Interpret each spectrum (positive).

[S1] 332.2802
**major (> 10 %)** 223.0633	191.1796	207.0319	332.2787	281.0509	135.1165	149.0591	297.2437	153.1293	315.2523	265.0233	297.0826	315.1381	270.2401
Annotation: Reads as metal adduct ion. RT = 50 s

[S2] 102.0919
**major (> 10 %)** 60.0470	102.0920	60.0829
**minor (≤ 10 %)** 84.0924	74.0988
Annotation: Tentative composition C5H12NO+. RT = 52 s

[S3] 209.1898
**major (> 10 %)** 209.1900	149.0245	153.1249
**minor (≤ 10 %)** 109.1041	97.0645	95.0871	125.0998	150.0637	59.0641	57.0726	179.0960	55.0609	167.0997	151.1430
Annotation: Tentative composition C14H25O+. RT = 52 s

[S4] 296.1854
**major (> 10 %)** 149.0231 [C8H5O3+ (C8H21NO lost)]	279.1600 [C16H23O4+ (NH3 lost)]	205.0854
**minor (≤ 10 %)** 121.0296	296.1862 [C16H26NO4+ (precursor)]
Annotation: [M+NH4]+ of C16H22O4; probably Dibutyl phthalate, CCCCOC(=O)c1ccccc1C(=O)OCCCC or a near isomer. RT = 53 s.
Structure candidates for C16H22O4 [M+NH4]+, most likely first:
- Dibutyl phthalate, CCCCOC(=O)c1ccccc1C(=O)OCCCC (0.45)
- Diisobutyl phthalate, CC(C)COC(=O)c1ccccc1C(=O)OCC(C)C (0.03)
- other (0.52)

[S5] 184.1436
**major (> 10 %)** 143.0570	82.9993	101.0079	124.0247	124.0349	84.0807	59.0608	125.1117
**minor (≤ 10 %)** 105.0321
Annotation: By mass alone: 84.0807 C5H10N+, 59.0608 C2H7N2+. Commonly read as 84.0807 (lysine or pipecolate immonium), though other structures fit. No confident formula. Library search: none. RT = 54 s

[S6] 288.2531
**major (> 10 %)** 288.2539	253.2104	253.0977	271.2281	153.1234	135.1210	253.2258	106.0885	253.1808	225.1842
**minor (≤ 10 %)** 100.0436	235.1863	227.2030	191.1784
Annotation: Tentative composition C16H34NO3+. RT = 54 s

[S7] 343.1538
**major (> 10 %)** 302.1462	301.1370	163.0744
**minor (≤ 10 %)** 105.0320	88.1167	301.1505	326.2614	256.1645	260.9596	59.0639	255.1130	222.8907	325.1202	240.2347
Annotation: Ion formula C20H23O5+; adduct and structure open. A better scan would help confirm this. Much of the strong signal is not assigned to this ion. RT = 60 s

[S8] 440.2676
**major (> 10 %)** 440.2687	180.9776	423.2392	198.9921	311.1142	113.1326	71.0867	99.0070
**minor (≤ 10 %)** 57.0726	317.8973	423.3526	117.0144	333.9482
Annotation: Ion formula C20H42NO7S+; adduct and structure open. RT = 61 s

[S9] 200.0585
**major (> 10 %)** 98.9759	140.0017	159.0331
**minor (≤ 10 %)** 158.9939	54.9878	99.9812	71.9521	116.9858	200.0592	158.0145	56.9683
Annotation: Likely calcium adduct ion: CaC7H14NO3+. RT = 80 s

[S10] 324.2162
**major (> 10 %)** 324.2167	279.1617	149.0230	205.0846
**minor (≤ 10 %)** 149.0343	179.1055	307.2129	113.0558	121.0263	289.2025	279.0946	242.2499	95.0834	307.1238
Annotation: Ion formula C18H30NO4+; adduct and structure open. A better scan would help confirm this. RT = 81 s

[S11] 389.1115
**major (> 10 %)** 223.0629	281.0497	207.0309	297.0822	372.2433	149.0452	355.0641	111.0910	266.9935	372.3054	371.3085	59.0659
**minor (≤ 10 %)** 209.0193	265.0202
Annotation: Reads as siloxane background ion. RT = 82 s

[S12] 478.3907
**major (> 10 %)** 478.3846 [C29H52NO4+ (precursor)]	88.1131 [C5H14N+]
**minor (≤ 10 %)** 460.2361
Annotation: Tentative composition C29H52NO4+. RT = 88 s

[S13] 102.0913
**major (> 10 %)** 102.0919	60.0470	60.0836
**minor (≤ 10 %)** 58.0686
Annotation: Tentative composition C5H12NO+. RT = 91 s

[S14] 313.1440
**major (> 10 %)** 149.0230 [C8H5O3+ (C11H16O lost)]	91.0554	313.1434 [C19H21O4+ (precursor)]	205.0861 [C12H13O3+ (C7H8O lost)]
**minor (≤ 10 %)** 239.0675	121.0267	271.9305	296.1911	65.0401	59.0635	119.0900	219.0774	212.1292
Annotation: [M+H]+ of C19H20O4; probably Benzyl butyl phthalate, CCCCOC(=O)c1ccccc1C(=O)OCc1ccccc1 or a near isomer. A better scan would help confirm this. RT = 91 s.
Structure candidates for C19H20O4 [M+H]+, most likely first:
- Benzyl butyl phthalate, CCCCOC(=O)c1ccccc1C(=O)OCc1ccccc1 (0.85)
- other (0.15)

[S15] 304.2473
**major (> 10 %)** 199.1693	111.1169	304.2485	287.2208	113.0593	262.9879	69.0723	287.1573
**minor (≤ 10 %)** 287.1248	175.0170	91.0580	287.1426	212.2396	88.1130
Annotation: Losses from the precursor: NH3 to 287.2208. Formula candidates: C16H34NO4+ (score 0.87, explains 47%). Assuming C16H34NO4+: fragment formulas: 287.2208 C16H31O4+, 199.1693 C12H23O2+, 113.0593 C6H9O2+, 111.1169 C8H15+. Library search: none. RT = 96 s

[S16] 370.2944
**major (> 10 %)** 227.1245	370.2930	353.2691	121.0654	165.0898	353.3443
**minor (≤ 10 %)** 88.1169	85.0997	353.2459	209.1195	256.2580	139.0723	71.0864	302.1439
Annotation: Ion formula C21H40NO4+; adduct and structure open. A better scan would help confirm this. RT = 97 s

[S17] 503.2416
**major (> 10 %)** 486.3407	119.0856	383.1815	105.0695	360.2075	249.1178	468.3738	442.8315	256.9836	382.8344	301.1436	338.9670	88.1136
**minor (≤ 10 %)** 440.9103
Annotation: By mass alone: 119.0856 C9H11+, 105.0695 C8H9+. No confident formula. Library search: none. RT = 98 s

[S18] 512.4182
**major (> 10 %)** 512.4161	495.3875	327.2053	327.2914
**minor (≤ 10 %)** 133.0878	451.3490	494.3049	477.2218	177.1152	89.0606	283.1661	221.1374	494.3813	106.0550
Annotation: Tentative composition C26H58NO8+. A better scan would help confirm this. RT = 99 s

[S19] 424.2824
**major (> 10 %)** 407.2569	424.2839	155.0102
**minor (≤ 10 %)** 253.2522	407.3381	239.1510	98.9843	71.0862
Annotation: Losses from the precursor: NH3 to 407.2569. Formula candidates: C20H43NO6P+ (score 0.66, explains 84%); C25H39NNaO3+ (score 0.19, explains 91%). Assuming C20H43NO6P+: fragments: 407.2569 C20H40O6P+, 253.2522 C17H33O+, 155.0102 C3H8O5P+. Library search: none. RT = 103 s

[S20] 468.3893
**major (> 10 %)** 468.3917 [C24H54NO7+ (precursor)]	451.3621 [C24H51O7+ (NH3 lost)]	283.1732 [C12H27O7+ (C12H27N lost)]
**minor (≤ 10 %)** 89.0614	408.2571	415.3152	177.1110	133.0822	257.2430	57.0698 [C4H9+]	89.0660	71.0880	161.1143	133.0981
Annotation: Tentatively Hexaethylene glycol monododecyl ether, CCCCCCCCCCCCOCCOCCOCCOCCOCCOCCO or a related isomer (C24H50O7, [M+NH4]+). A better scan would help confirm this. RT = 108 s.
Structure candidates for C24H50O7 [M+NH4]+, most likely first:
- Hexaethylene glycol monododecyl ether, CCCCCCCCCCCCOCCOCCOCCOCCOCCOCCO (0.64)
- other (0.36)

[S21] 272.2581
**major (> 10 %)** 272.2587 [C16H34NO2+ (precursor)]	254.2483 [C16H32NO+ (H2O lost)]
**minor (≤ 10 %)** 100.0781	219.2103 [C16H27+ (2 H2O + NH3 lost)]	237.2218 [C16H29O+ (H2O + NH3 lost)]	237.1457	255.2285	254.2057	255.2403	255.1263	255.1556	86.0587	237.1762	227.9895
Annotation: Tentative composition C16H34NO2+. A better scan would help confirm this. RT = 111 s.
Structure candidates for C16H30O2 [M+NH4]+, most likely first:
- 5-Dodecyldihydro-2(3H)-furanone, CCCCCCCCCCCCC1CCC(=O)O1 (0.07)
- 5-hexadecanolide, CCCCCCCCCCCC1CCCC(=O)O1 (0.06)
- other (0.87)

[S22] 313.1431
**major (> 10 %)** 149.0235 [C8H5O3+ (C11H16O lost)]	91.0563	313.1407 [C19H21O4+ (precursor)]	205.0856 [C12H13O3+ (C7H8O lost)]
**minor (≤ 10 %)** 295.2157	170.0451	295.1968	239.0763	65.0404	59.0614
Annotation: [M+H]+ of C19H20O4; probably Benzyl butyl phthalate, CCCCOC(=O)c1ccccc1C(=O)OCc1ccccc1 or a near isomer. A better scan would help confirm this. RT = 130 s.
Structure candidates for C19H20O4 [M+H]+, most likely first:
- Benzyl butyl phthalate, CCCCOC(=O)c1ccccc1C(=O)OCc1ccccc1 (0.81)
- other (0.19)

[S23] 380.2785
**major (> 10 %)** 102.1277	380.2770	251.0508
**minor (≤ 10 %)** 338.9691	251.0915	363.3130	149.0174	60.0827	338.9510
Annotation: By mass alone: 102.1277 C6H16N+. Formula candidates: C22H38NO4+ (score 0.26, explains 43%). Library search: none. RT = 131 s

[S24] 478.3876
**major (> 10 %)** 88.1123 [C5H14N+]	478.3869 [C29H52NO4+ (precursor)]	443.2812
Annotation: Ion formula C29H52NO4+; adduct and structure open. A better scan would help confirm this. RT = 131 s

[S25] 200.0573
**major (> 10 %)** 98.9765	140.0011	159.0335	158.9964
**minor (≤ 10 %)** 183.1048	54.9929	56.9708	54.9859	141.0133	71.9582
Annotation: Likely calcium adduct ion: CaC7H14NO3+. RT = 135 s

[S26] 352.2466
**major (> 10 %)** 74.0971 [C4H12N+]	352.2489 [C20H34NO4+ (precursor)]
**minor (≤ 10 %)** 128.9527
Annotation: Ion formula C20H34NO4+; adduct and structure open. A better scan would help confirm this. RT = 136 s

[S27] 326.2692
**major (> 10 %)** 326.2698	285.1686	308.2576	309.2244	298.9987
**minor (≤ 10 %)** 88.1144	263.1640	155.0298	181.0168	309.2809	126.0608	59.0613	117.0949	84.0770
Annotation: Tentative composition C19H36NO3+. A better scan would help confirm this. RT = 138 s

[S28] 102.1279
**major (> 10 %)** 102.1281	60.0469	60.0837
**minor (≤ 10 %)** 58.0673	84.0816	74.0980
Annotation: Tentative composition C6H16N+. RT = 140 s

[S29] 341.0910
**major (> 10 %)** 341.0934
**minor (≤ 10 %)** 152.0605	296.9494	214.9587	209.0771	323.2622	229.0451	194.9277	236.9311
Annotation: Tentative composition C19H18O4P+. A better scan would help confirm this. RT = 143 s

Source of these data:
Organism: Mus musculus
Sample: strain: C57BL/6; run type: standard; material: lipid standards
Data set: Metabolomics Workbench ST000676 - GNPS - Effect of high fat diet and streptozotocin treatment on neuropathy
